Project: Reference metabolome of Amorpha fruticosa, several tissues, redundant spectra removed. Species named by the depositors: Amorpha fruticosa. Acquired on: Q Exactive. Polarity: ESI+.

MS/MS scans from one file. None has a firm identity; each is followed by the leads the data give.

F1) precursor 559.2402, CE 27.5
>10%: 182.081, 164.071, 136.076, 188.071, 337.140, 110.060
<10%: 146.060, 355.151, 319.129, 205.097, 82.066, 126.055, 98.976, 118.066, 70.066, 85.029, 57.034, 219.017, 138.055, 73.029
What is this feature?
By mass alone: 136.076 C8H10NO+, 110.060 C6H8NO+, 82.066 C5H8N+. Often a marker: 136.076 (tyrosine immonium); isomers are possible. Candidate ion formulas, none certain: C27H35N4O9+ 0.20. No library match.

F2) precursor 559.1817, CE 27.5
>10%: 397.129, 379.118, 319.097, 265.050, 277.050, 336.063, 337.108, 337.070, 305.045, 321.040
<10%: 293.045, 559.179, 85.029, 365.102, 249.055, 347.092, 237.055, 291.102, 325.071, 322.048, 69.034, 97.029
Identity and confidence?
Losses from the precursor: C6H10O5 to 397.129, C6H12O6 to 379.118. C28H31O12+; most likely C28H30O12 as [M+H]+. No structure assigned. Confidence 0.83.

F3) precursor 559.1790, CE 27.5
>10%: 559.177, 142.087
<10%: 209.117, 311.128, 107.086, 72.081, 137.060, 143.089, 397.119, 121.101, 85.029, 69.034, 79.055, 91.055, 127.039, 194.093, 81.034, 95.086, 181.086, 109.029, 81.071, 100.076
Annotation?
Best ion formula, uncertain: C26H32NaO12+. Confidence 0.57.

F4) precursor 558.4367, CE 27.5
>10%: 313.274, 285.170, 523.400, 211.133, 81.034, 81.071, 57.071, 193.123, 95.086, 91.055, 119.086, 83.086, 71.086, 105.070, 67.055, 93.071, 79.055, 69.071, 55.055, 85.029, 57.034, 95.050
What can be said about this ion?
Losses from the precursor: H2O + NH3 to 523.400. Best ion formula, uncertain: C31H60NO7+.

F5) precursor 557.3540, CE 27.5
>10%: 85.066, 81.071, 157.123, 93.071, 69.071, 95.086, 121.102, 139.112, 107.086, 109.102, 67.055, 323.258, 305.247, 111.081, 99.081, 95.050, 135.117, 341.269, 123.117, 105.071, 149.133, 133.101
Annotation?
By mass alone: 157.123 C9H17O2+, 139.112 C9H15O+, 135.117 C10H15+, 121.102 C9H13+, 111.081 C7H11O+, 109.102 C8H13+, 107.086 C8H11+, 99.081 C6H11O+. No confident formula. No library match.

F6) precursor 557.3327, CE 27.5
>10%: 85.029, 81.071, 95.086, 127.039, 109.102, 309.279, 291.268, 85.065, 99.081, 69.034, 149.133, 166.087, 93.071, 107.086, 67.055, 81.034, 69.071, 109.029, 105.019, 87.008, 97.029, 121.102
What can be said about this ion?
C29H49O10+; most likely C29H48O10 as [M+H]+. No structure assigned. Confidence 0.84.

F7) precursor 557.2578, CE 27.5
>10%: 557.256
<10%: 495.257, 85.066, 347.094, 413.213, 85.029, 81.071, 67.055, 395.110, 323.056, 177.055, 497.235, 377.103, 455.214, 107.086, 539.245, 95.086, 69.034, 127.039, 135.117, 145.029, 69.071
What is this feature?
By mass alone: 135.117 C10H15+, 127.039 C6H7O3+, 95.086 C7H11+. No confident formula. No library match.

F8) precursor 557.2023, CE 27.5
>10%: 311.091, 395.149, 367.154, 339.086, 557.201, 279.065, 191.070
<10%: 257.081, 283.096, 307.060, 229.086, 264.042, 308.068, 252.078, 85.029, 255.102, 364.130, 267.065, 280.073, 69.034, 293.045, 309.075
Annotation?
Losses from the precursor: C6H10O5 to 395.149. Candidate ion formulas, none certain: C29H33O11+ 0.87. Top candidate: [M+H]+ of C29H32O11. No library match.

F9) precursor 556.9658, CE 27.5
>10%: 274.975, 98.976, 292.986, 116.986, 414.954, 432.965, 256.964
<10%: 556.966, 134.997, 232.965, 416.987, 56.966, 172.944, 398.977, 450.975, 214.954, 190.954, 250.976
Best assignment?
Reads as inorganic or metal-containing ion. Confidence 0.80.

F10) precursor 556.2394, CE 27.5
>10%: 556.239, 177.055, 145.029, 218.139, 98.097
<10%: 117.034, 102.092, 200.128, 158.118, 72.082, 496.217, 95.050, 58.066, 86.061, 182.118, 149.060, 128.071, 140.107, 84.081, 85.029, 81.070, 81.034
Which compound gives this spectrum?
Best ion formula, uncertain: C26H38NO12+. Confidence 0.87.

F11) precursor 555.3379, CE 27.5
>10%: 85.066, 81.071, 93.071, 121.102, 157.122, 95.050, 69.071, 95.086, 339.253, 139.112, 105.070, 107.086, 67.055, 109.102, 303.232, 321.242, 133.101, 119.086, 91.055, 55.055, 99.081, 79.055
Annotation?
By mass alone: 157.122 C9H17O2+, 139.112 C9H15O+, 133.101 C10H13+, 121.102 C9H13+, 119.086 C9H11+, 107.086 C8H11+, 105.070 C8H9+, 95.050 C6H7O+. No confident formula. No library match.

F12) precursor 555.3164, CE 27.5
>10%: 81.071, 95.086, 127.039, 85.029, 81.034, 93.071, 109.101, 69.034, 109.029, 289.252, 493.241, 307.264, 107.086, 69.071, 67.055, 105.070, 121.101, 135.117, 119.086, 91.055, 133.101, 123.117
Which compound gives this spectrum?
C29H47O10+; most likely C29H46O10 as [M+H]+. No structure assigned. Likely class: Prenol lipids. Confidence 0.76.

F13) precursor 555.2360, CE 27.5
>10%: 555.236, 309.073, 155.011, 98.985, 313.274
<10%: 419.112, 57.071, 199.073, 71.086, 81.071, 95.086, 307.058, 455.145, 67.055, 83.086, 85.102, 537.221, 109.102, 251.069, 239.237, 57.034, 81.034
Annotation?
By mass alone: 109.102 C8H13+. Candidate ion formulas, none certain: C27H40O10P+ 0.29. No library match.

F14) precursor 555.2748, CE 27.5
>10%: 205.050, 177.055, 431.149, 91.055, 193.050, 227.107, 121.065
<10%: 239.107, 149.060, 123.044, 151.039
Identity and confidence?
By mass alone: 121.065 C8H9O+. Candidate ion formulas, none certain: C35H39O6+ 0.67. Top candidate: [M+H]+ of C35H38O6. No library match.

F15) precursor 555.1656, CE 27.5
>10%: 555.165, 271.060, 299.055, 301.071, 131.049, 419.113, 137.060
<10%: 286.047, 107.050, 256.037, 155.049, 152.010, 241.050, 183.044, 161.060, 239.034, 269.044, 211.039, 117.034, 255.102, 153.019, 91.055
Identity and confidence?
By mass alone: 137.060 C8H9O2+, 107.050 C7H7O+. Candidate ion formulas, none certain: C32H27O9+ 0.82. Top candidate: [M+H]+ of C32H26O9. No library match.

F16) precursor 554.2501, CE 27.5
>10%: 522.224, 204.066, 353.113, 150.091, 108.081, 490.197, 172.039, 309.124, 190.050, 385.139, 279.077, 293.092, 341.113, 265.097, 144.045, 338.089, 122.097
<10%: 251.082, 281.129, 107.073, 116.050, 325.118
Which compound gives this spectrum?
Losses from the precursor: CH4O to 522.224. By mass alone: 150.091 C9H12NO+, 122.097 C8H12N+, 116.050 C8H6N+, 108.081 C7H10N+. Candidate ion formulas, none certain: C29H36N3O8+ 0.42. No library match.

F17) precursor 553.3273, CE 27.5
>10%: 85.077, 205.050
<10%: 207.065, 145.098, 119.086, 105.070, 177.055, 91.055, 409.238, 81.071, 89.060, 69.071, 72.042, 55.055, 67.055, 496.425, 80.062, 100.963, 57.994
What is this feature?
By mass alone: 119.086 C9H11+, 105.070 C8H9+. No confident formula. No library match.

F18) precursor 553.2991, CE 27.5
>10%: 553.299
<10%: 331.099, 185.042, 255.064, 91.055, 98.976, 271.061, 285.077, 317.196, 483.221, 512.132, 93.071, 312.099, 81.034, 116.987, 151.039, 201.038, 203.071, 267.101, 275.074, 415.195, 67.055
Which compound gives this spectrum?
By mass alone: 151.039 C8H7O3+. No confident formula. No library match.

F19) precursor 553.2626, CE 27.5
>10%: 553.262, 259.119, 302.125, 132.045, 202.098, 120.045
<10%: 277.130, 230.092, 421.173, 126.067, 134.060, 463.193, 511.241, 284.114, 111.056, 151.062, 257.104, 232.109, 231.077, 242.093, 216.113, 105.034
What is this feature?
By mass alone: 151.062 C6H7N4O+, 126.067 C5H8N3O+, 111.056 C5H7N2O+. Candidate ion formulas, none certain: C24H37N6O9+ 0.09. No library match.

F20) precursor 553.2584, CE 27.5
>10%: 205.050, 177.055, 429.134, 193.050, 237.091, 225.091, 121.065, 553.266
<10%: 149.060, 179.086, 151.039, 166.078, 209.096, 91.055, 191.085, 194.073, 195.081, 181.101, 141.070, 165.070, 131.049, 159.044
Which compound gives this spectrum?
By mass alone: 121.065 C8H9O+. Candidate ion formulas, none certain: C35H37O6+ 0.76; C27H41N2O8S+ 0.08. Top candidate: [M+H]+ of C35H36O6. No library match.

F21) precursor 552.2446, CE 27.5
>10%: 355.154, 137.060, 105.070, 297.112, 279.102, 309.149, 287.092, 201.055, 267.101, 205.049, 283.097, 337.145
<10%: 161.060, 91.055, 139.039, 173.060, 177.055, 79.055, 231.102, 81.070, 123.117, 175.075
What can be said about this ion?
C27H38NO11+; most likely C27H34O11 as [M+NH4]+. No structure assigned. Confidence 0.87.

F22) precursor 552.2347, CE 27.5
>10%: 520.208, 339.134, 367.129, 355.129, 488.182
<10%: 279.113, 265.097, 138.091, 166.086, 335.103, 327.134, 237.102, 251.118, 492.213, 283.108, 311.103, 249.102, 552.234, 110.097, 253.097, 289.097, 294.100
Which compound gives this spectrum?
Losses from the precursor: CH4O to 520.208. C29H34N3O8+; most likely C29H33N3O8 as [M+H]+. No structure assigned. Confidence 0.75.
